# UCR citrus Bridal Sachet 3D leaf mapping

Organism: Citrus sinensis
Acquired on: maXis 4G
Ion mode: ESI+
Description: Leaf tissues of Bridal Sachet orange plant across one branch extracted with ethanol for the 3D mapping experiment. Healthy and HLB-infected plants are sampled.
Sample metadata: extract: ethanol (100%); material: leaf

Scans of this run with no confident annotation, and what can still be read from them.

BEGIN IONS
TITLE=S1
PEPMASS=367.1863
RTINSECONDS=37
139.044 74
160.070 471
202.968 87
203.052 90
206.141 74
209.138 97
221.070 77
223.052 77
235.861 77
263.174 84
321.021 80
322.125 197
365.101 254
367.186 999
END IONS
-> Composition C18H27N2O6+; not identified further. This scan alone may not settle the call.

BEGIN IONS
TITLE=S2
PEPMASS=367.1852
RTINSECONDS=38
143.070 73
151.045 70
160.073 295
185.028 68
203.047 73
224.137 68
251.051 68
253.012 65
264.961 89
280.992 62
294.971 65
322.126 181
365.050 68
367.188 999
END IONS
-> Composition C18H27N2O6+; not identified further. This scan alone may not settle the call.

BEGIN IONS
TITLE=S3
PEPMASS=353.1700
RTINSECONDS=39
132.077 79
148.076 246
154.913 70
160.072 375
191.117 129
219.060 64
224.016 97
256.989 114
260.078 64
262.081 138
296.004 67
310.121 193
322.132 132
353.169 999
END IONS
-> Composition C17H25N2O6+; not identified further. This scan alone may not settle the call.

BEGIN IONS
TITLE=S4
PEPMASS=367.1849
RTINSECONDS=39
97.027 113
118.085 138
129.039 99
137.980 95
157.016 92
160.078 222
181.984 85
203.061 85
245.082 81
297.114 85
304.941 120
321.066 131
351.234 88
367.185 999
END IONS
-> Composition C18H27N2O6+; not identified further. This scan alone may not settle the call.

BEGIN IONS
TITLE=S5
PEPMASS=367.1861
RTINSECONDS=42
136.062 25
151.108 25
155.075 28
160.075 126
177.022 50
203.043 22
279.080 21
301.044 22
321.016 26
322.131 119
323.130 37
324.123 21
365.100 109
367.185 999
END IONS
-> Composition C18H27N2O6+; not identified further. This scan alone may not settle the call.

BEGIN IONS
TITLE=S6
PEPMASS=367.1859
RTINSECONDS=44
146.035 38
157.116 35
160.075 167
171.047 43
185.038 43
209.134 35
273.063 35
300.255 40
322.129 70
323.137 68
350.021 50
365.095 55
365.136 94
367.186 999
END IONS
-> Composition C18H27N2O6+; not identified further. This scan alone may not settle the call.

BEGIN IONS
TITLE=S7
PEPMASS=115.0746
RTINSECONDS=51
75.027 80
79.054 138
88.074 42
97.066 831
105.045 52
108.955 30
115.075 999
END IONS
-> Ion C6H11O2+, likely [M+H]+ of C6H10O2; structure open. This scan alone may not settle the call.
Structure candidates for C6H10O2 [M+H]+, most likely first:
3-hexenoic acid, CCC=CCC(=O)O 0.17
5-Hexanolide, CC1CCCC(=O)O1 0.06
Hexane-2,5-dione, CC(=O)CCC(C)=O 0.06
4-Methyl-2-pentenoic acid, CC(C)C=CC(=O)O 0.05
Cyclopentanecarboxylic acid, O=C(O)C1CCCC1 0.04
not listed 0.62
Peak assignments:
115.075: C6H11O2+ (precursor)
97.066: C6H9O+ (loss of H2O)
79.054: C6H7+ (loss of 2 H2O)

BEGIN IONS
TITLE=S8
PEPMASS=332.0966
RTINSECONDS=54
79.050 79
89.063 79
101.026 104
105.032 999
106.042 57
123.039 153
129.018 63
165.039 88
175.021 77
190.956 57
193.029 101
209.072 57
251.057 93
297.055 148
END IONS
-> Composition C13H18NO9+; not identified further. This scan alone may not settle the call. Much of the strong signal is not assigned to this ion.

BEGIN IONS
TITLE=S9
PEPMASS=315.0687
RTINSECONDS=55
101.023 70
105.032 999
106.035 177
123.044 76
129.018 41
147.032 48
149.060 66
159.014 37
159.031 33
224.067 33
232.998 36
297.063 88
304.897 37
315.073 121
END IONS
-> [M+H]+ of C13H14O9; best candidate, uncertain: 2-benzoyloxy-3,4,5-trihydroxyhexanedioic acid, O=C(OC(C(=O)O)C(O)C(O)C(O)C(=O)O)c1ccccc1.
Structure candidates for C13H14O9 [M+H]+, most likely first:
2-benzoyloxy-3,4,5-trihydroxyhexanedioic acid, O=C(OC(C(=O)O)C(O)C(O)C(O)C(=O)O)c1ccccc1 0.63
not listed 0.37
Peak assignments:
315.073: C13H15O9+ (precursor)
149.060: C9H9O2+
129.018: C5H5O4+
123.044: C7H7O2+
105.032: C7H5O+
101.023: C4H5O3+

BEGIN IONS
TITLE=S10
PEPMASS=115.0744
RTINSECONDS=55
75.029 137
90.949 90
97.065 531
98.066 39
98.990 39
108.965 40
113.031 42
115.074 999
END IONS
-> Ion C6H11O2+, likely [M+H]+ of C6H10O2; structure open. This scan alone may not settle the call.
Structure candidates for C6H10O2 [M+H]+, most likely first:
Cyclopentanecarboxylic acid, O=C(O)C1CCCC1 0.15
Gamma-Caprolactone, CCC1CCC(=O)O1 0.04
not listed 0.81
Peak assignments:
115.074: C6H11O2+ (precursor)
97.065: C6H9O+ (loss of H2O)

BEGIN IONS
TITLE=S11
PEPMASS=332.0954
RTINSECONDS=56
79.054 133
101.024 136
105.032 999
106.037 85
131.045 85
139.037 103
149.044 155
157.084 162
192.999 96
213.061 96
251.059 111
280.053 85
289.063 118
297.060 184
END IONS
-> Ion C13H18NO9+, likely [M+NH4]+ of C13H14O9; structure open. This scan alone may not settle the call.
Structure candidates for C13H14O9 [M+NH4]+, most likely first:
2-benzoyloxy-3,4,5-trihydroxyhexanedioic acid, O=C(OC(C(=O)O)C(O)C(O)C(O)C(=O)O)c1ccccc1 0.45
O=C(OC(C(O)C(=O)O)C(O)C(O)C(=O)O)c1ccccc1 (in silico) 0.04
not listed 0.51
Peak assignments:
297.060: C13H13O8+ (loss of H2O + NH3)
213.061: C6H13O8+
149.044: C5H9O5+
105.032: C7H5O+
101.024: C4H5O3+
79.054: C6H7+

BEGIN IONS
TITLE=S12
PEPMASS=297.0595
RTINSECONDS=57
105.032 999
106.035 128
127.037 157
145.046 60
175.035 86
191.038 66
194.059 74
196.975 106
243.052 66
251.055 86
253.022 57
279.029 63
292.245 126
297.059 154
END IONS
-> Ion C13H13O8+, likely [M+H]+ of C13H12O8; structure open. This scan alone may not settle the call.
Structure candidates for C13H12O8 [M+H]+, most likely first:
2-(2-benzoyloxy-2-oxoethyl)-2-hydroxybutanedioic acid, O=C(O)CC(O)(CC(=O)OC(=O)c1ccccc1)C(=O)O 0.08
2-benzoyloxypropane-1,2,3-tricarboxylic acid, O=C(O)CC(CC(=O)O)(OC(=O)c1ccccc1)C(=O)O 0.05
not listed 0.87
Peak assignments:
297.059: C13H13O8+ (precursor)
251.055: C12H11O6+ (loss of CH2O2)
105.032: C7H5O+

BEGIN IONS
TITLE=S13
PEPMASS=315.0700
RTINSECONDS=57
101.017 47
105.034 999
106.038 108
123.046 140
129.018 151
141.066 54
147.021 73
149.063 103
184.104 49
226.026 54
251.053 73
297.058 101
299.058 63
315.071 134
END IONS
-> [M+H]+ of C13H14O9; best candidate, uncertain: 2-benzoyloxy-3,4,5-trihydroxyhexanedioic acid, O=C(OC(C(=O)O)C(O)C(O)C(O)C(=O)O)c1ccccc1.
Structure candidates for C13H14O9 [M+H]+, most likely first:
2-benzoyloxy-3,4,5-trihydroxyhexanedioic acid, O=C(OC(C(=O)O)C(O)C(O)C(O)C(=O)O)c1ccccc1 0.59
not listed 0.41
Peak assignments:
315.071: C13H15O9+ (precursor)
297.058: C13H13O8+ (loss of H2O)
251.053: C12H11O6+ (loss of CH2O2 + H2O)
129.018: C5H5O4+
105.034: C7H5O+

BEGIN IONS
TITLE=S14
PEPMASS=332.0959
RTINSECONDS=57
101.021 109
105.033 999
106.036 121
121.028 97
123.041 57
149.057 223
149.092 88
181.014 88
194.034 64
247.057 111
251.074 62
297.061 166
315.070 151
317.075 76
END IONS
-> Ion C13H18NO9+, likely [M+NH4]+ of C13H14O9; structure open. This scan alone may not settle the call.
Structure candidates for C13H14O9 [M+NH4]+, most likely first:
2-benzoyloxy-3,4,5-trihydroxyhexanedioic acid, O=C(OC(C(=O)O)C(O)C(O)C(O)C(=O)O)c1ccccc1 0.45
O=C(OC(C(O)C(=O)O)C(O)C(O)C(=O)O)c1ccccc1 (in silico) 0.04
not listed 0.51
Peak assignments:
315.070: C13H15O9+ (loss of NH3)
297.061: C13H13O8+ (loss of H2O + NH3)
251.074: C9H15O8+ (loss of C4H3NO)
121.028: C7H5O2+
105.033: C7H5O+

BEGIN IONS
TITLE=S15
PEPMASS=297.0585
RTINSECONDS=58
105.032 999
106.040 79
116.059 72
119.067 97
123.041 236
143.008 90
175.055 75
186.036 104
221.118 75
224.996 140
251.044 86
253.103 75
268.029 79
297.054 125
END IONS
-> Ion C13H13O8+, likely [M+H]+ of C13H12O8; structure open. This scan alone may not settle the call.
Structure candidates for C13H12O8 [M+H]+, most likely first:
2-(2-benzoyloxy-2-oxoethyl)-2-hydroxybutanedioic acid, O=C(O)CC(O)(CC(=O)OC(=O)c1ccccc1)C(=O)O 0.08
2-benzoyloxypropane-1,2,3-tricarboxylic acid, O=C(O)CC(CC(=O)O)(OC(=O)c1ccccc1)C(=O)O 0.05
not listed 0.87
Peak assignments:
105.032: C7H5O+

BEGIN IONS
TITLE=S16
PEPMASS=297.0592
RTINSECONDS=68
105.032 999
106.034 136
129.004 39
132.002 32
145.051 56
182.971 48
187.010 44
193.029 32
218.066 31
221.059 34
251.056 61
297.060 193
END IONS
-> Ion C13H13O8+, likely [M+H]+ of C13H12O8; structure open. This scan alone may not settle the call.
Structure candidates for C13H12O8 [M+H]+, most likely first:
2-(2-benzoyloxy-2-oxoethyl)-2-hydroxybutanedioic acid, O=C(O)CC(O)(CC(=O)OC(=O)c1ccccc1)C(=O)O 0.08
2-benzoyloxypropane-1,2,3-tricarboxylic acid, O=C(O)CC(CC(=O)O)(OC(=O)c1ccccc1)C(=O)O 0.05
not listed 0.87
Peak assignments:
297.060: C13H13O8+ (precursor)
251.056: C12H11O6+ (loss of CH2O2)
105.032: C7H5O+

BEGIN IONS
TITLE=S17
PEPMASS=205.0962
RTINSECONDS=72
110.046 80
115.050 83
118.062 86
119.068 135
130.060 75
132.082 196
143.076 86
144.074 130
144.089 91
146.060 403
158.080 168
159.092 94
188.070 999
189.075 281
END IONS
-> Likely Tryptophan, NC(Cc1c[nH]c2ccccc12)C(=O)O (C11H12N2O2, [M+H]+). Likely class: Indoles and derivatives. This scan alone may not settle the call.
Structure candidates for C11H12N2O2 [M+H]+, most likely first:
Tryptophan, NC(Cc1c[nH]c2ccccc12)C(=O)O 0.87
not listed 0.13
Peak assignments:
188.070: C11H10NO2+ (loss of NH3)
159.092: C10H11N2+ tryptophan immonium
146.060: C9H8NO+ (loss of C2H5NO)
115.050: C4H7N2O2+ (loss of C7H6)

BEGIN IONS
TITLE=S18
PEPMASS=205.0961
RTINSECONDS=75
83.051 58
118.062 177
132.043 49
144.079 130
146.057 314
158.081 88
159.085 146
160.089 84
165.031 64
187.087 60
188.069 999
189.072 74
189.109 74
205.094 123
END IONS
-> Likely Tryptophan, NC(Cc1c[nH]c2ccccc12)C(=O)O (C11H12N2O2, [M+H]+). Likely class: Indoles and derivatives.
Structure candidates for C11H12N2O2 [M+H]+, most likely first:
Tryptophan, NC(Cc1c[nH]c2ccccc12)C(=O)O 0.89
not listed 0.11
Peak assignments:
188.069: C11H10NO2+ (loss of NH3)
187.087: C11H11N2O+ (loss of H2O)
144.079: C10H10N+ (loss of CH3NO2)
132.043: C8H6NO+ (loss of C3H7NO)

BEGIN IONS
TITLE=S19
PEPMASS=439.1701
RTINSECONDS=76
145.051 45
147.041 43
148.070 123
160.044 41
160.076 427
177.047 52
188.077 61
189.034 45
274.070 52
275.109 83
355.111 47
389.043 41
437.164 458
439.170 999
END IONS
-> Ion C20H27N2O9+, likely [M+H]+ of C20H26N2O9; structure open. This scan alone may not settle the call.
Structure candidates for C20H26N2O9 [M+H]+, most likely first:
CNCCc1c[nH]c2ccc(OC3OC(COC(=O)CC(=O)O)C(O)C(O)C3O)cc12 (in silico) 0.16
not listed 0.84
Peak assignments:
355.111: C15H19N2O8+ (loss of C5H8O)
274.070: C14H12NO5+
160.076: C10H10NO+
147.041: C4H7N2O4+

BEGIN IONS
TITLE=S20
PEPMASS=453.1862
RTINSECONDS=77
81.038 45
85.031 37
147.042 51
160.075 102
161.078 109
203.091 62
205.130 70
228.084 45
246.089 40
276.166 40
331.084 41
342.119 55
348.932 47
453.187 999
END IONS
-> Ion C21H29N2O9+, likely [M+H]+ of C21H28N2O9; structure open. This scan alone may not settle the call.
Peak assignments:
453.187: C21H29N2O9+ (precursor)
342.119: C15H20NO8+
246.089: C17H12NO+
228.084: C10H14NO5+
203.091: C9H15O5+
160.075: C10H10NO+

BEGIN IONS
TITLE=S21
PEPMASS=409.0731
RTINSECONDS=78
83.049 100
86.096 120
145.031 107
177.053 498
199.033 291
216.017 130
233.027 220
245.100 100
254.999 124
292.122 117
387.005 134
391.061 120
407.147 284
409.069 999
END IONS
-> Losses from the precursor: H2O to 391.061. Small ions: 86.096 C5H12N+. Often a marker: 86.096 (leucine or isoleucine immonium); isomers are possible. No confident formula. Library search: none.

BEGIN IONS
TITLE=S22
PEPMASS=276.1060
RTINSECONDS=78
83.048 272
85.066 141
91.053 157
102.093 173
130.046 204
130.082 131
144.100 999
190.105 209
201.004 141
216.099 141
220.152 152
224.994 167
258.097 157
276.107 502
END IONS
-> Tentative composition C11H18NO7+.
Peak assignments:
276.107: C11H18NO7+ (precursor)
258.097: C11H16NO6+ (loss of H2O)
144.100: C7H14NO2+
91.053: C7H7+
85.066: C5H9O+
83.048: C5H7O+

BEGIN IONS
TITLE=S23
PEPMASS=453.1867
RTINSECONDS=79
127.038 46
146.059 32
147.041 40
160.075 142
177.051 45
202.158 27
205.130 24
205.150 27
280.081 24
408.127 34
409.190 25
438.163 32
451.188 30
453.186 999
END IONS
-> Ion C21H29N2O9+, likely [M+H]+ of C21H28N2O9; structure open. This scan alone may not settle the call.
Structure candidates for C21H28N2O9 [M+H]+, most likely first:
CN(C)CCc1c[nH]c2ccc(OC3OC(COC(=O)CC(=O)O)C(O)C(O)C3O)cc12 (in silico) 0.10
CN(C)CCc1c[nH]c2cccc(OC3OC(COC(=O)CC(=O)O)C(O)C(O)C3O)c12 (in silico) 0.05
not listed 0.85
Peak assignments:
453.186: C21H29N2O9+ (precursor)
408.127: C19H22NO9+ (loss of C2H7N)
280.081: C13H14NO6+
202.158: C14H20N+
177.051: C5H9N2O5+
160.075: C10H10NO+
147.041: C4H7N2O4+
146.059: C9H8NO+
127.038: C6H7O3+

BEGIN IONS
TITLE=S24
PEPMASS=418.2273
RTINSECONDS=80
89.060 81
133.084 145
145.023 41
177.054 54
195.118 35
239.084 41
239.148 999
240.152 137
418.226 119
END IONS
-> Ion C16H36NO11+, likely [M+NH4]+ of C16H32O11; structure open. This scan alone may not settle the call.
Structure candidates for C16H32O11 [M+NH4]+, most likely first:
OCCOCCOCCOCCOCCOC1OC(CO)C(O)C(O)C1O (in silico) 0.18
not listed 0.82
Peak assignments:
418.226: C16H36NO11+ (precursor)
239.148: C10H23O6+
177.054: C10H9O3+
133.084: C6H13O3+
89.060: C4H9O2+

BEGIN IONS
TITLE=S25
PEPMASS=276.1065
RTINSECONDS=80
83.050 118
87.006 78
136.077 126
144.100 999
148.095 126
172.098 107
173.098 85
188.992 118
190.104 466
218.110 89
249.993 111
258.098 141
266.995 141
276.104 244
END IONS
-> Tentative composition C11H18NO7+. This scan alone may not settle the call.

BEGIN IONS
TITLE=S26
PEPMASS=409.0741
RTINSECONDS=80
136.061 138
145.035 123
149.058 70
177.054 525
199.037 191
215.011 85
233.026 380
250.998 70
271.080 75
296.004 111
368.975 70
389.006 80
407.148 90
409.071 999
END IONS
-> Likely O-Feruloylgalactaric acid, COc1cc(C=CC(=O)OC(C(=O)O)C(O)C(O)C(O)C(=O)O)ccc1O (C16H18O11, [M+Na]+). Likely class: Organooxygen compounds. This scan alone may not settle the call.
Structure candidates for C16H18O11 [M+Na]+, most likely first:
O-Feruloylgalactaric acid, COc1cc(C=CC(=O)OC(C(=O)O)C(O)C(O)C(O)C(=O)O)ccc1O 0.80
not listed 0.20
Peak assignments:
409.071: C16H18NaO11+ (precursor)
233.026: C6H10NaO8+
177.054: C10H9O3+ feruloyl acylium

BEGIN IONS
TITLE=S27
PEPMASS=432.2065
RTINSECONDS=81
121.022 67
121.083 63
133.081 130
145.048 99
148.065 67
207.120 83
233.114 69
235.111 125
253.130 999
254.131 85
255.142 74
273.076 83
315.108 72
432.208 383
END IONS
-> Composition C16H34NO12+; not identified further. This scan alone may not settle the call.
Peak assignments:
432.208: C16H34NO12+ (precursor)
315.108: C14H19O8+
255.142: C10H23O7+
207.120: C9H19O5+
145.048: C6H9O4+

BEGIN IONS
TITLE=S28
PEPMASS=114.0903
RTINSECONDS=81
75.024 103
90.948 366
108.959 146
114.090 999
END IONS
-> Tentative composition C6H12NO+. This scan alone may not settle the call.

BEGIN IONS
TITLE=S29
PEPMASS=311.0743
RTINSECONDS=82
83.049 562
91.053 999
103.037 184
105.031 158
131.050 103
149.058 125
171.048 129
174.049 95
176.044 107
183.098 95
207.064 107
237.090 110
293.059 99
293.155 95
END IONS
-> Tentative composition C14H15O8+.
Peak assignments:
207.064: C11H11O4+
131.050: C9H7O+
91.053: C7H7+
83.049: C5H7O+
